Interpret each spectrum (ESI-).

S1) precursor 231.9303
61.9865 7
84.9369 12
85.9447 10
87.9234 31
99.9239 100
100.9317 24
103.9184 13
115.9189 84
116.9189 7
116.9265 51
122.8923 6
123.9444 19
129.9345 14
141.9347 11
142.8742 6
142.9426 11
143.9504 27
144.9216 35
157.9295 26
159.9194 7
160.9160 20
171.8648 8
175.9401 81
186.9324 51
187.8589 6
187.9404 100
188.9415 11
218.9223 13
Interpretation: Likely inorganic or metal-containing ion. Confidence 0.80. Elutes at 6.9 min. Collision energy 30.

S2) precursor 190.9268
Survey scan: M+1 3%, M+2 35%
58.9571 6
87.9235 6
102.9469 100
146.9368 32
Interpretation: Likely inorganic or metal-containing ion. Confidence 0.80. Elutes at 6.9 min. Collision energy 30.

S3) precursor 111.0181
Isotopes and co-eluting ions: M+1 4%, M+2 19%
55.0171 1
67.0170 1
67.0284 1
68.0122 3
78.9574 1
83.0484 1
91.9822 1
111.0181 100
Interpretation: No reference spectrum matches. No formula scored well. Mass differences fit HNCO to 68.0122, CO2 to 67.0284. Elutes at 6.9 min. Collision energy 30.

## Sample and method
Sample origin: Homo sapiens
Study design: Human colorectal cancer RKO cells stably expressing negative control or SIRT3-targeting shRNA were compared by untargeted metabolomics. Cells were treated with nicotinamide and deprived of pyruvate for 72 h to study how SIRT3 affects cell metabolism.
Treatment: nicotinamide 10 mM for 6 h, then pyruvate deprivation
Time: 72 h pyruvate deprivation
Strain: RKO
Material: colorectal cancer cells
Genotype: SIRT3 knockdown (shSIRT3)
Method: negative mode, HSS T3 reversed phase
Project: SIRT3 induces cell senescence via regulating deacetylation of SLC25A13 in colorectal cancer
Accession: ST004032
